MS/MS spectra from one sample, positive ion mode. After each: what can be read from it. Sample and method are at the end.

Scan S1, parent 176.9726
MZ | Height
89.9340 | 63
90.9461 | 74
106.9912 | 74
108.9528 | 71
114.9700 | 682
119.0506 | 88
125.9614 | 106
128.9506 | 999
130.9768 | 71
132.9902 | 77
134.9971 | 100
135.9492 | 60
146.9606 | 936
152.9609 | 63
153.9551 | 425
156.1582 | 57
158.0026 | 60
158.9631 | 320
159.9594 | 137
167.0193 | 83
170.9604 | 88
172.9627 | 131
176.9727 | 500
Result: Reads as inorganic or metal-containing ion. (p = 0.80). Eluted at 651 s.

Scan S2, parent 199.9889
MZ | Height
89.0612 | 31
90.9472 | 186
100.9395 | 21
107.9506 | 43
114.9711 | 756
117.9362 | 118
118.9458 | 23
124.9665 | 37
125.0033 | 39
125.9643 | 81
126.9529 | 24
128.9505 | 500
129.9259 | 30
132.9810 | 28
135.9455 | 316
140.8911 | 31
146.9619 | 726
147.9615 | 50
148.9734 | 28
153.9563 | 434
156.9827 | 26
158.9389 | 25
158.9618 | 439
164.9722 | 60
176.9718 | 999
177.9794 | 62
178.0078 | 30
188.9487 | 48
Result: Reads as inorganic or metal-containing ion. (p = 0.80). Eluted at 651 s.

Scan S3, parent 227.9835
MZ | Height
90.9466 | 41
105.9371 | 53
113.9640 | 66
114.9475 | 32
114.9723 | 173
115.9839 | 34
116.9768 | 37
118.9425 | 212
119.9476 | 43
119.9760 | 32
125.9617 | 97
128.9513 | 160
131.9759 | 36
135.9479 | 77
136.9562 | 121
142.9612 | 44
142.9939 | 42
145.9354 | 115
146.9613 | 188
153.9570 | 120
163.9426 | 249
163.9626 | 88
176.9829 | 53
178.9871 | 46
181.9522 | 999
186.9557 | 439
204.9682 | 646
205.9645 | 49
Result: Reads as inorganic or metal-containing ion. (p = 0.80). Eluted at 653 s.

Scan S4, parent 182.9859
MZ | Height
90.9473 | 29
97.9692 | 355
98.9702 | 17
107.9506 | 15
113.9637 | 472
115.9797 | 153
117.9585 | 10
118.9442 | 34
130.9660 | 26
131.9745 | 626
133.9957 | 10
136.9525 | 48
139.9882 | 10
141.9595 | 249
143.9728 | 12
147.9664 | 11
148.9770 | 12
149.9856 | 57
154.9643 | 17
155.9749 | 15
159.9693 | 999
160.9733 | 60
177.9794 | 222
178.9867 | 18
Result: Reads as inorganic or metal-containing ion. (p = 0.80). Eluted at 655 s.

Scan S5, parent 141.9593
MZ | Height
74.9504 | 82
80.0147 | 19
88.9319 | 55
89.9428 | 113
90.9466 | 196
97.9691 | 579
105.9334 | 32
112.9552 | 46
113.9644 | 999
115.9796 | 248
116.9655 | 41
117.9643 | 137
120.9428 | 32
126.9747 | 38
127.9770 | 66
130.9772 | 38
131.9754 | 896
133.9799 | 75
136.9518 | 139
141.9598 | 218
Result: Reads as inorganic or metal-containing ion. (p = 0.80). Eluted at 655 s.

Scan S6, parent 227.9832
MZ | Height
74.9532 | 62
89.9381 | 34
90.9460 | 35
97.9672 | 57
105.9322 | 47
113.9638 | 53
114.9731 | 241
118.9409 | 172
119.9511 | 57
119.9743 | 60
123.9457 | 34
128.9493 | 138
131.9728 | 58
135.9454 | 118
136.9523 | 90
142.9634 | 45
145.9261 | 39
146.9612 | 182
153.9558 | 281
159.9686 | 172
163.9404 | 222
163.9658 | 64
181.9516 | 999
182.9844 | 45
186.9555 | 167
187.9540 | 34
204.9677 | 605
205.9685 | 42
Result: Reads as inorganic or metal-containing ion. (p = 0.80). Eluted at 656 s.

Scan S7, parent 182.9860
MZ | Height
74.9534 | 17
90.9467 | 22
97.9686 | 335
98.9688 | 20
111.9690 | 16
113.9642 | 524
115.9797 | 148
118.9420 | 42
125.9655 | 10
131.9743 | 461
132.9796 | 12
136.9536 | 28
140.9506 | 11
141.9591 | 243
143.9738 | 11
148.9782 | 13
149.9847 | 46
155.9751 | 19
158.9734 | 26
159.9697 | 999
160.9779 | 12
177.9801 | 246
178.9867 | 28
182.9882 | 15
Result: Reads as inorganic or metal-containing ion. (p = 0.80). Eluted at 656 s.

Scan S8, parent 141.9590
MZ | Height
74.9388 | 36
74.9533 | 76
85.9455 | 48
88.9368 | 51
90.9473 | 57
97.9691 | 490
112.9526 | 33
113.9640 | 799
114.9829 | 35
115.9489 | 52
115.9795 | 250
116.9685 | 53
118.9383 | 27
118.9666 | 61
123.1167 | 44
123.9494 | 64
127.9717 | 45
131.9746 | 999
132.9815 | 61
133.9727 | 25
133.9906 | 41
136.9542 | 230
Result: Reads as inorganic or metal-containing ion. (p = 0.80). Eluted at 656 s.

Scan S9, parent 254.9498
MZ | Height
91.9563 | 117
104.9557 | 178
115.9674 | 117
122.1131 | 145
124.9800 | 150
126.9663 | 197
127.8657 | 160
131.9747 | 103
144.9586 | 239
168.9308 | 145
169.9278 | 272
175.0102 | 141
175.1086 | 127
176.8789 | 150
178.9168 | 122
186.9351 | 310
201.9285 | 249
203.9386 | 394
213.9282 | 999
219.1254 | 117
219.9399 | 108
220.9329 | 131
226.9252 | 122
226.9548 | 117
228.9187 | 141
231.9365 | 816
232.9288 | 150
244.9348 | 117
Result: Ion formula probably C7H6Cl3N2O2+. A better scan would help confirm this. Some main peaks are unassigned, so the spectrum may be mixed. Eluted at 656 s.

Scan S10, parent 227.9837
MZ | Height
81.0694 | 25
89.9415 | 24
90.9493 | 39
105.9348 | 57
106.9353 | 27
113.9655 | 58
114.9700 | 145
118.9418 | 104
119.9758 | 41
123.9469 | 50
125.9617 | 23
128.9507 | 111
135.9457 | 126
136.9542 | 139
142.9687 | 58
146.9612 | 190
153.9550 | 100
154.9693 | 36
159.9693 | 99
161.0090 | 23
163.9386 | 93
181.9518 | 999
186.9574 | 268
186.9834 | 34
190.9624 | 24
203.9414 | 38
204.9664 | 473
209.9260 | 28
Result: Reads as inorganic or metal-containing ion. (p = 0.80). Eluted at 656 s.

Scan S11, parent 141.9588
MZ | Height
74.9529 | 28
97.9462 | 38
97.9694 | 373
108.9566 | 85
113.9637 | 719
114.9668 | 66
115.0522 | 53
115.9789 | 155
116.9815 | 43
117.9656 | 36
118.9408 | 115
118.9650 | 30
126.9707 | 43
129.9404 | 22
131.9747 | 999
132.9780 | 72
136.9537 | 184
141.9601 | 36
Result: Reads as inorganic or metal-containing ion. (p = 0.80). Eluted at 657 s.

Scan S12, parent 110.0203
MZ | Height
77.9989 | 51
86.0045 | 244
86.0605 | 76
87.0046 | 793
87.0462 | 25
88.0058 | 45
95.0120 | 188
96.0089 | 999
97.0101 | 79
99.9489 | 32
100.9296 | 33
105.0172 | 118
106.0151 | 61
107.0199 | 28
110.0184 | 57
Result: Reads as magnesium adduct ion (MgC2H4N3O+). A better scan would help confirm this. (p = 0.90). Eluted at 657 s.

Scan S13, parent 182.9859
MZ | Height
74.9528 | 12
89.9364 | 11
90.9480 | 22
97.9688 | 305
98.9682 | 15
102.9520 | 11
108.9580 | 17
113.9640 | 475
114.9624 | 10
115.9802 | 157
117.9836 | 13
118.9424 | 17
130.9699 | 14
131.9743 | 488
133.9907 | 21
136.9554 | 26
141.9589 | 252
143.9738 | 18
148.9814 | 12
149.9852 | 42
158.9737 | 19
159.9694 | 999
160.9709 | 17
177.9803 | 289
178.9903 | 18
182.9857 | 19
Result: Reads as inorganic or metal-containing ion. (p = 0.80). Eluted at 658 s.

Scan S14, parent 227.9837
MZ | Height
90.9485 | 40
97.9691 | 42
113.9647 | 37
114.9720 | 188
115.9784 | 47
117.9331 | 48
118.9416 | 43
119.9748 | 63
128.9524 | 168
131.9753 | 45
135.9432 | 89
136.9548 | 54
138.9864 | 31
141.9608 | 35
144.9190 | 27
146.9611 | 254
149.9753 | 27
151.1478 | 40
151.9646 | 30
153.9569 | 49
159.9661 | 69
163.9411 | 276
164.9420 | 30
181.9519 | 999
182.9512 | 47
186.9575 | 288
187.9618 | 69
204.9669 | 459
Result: Reads as inorganic or metal-containing ion. (p = 0.80). Eluted at 658 s.

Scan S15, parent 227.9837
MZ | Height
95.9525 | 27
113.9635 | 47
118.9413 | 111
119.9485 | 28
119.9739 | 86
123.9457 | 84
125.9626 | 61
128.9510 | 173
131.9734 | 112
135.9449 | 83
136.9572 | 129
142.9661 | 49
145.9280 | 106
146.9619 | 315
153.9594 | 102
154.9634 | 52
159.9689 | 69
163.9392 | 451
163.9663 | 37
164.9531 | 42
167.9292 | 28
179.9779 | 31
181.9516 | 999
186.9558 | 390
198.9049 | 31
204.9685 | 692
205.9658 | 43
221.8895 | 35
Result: Reads as inorganic or metal-containing ion. (p = 0.80). Eluted at 659 s.

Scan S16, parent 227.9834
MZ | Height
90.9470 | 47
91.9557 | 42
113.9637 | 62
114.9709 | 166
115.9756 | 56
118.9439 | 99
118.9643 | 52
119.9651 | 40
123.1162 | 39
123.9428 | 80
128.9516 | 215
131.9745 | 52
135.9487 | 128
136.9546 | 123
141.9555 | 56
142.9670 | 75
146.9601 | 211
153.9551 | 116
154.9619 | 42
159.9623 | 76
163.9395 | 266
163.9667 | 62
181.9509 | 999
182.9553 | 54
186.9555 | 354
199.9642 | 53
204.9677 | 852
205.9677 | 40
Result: Reads as inorganic or metal-containing ion. (p = 0.80). Eluted at 660 s.

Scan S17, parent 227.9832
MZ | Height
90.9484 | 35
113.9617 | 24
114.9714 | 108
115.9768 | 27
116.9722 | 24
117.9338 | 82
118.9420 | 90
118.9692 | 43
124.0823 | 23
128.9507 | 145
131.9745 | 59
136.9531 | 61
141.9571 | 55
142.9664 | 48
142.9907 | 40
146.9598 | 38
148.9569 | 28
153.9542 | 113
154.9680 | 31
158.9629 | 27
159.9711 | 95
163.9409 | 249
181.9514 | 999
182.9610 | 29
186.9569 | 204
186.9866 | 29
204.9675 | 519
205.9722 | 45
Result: Reads as inorganic or metal-containing ion. (p = 0.80). Eluted at 661 s.

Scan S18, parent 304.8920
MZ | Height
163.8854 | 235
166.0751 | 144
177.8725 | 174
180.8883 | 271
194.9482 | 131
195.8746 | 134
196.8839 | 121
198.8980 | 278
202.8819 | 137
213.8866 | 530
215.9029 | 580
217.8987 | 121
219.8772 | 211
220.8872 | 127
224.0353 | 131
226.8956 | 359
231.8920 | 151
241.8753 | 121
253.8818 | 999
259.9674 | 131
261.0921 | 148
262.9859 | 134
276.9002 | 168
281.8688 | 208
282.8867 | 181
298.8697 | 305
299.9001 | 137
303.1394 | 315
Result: Reads as inorganic or metal-containing ion. A better scan would help confirm this. (p = 0.63). Eluted at 663 s.

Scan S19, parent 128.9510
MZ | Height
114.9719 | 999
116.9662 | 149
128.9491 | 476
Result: Ion formula probably C2H3Cl2O2+. A better scan would help confirm this. Some main peaks are unassigned, so the spectrum may be mixed. Eluted at 670 s.

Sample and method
Acquired on: maXis
Run type: blank
Method: RP C18 LC-MS/MS positive, maXis qTOF
Study: AMG 500 antibiotics 09222016
Repository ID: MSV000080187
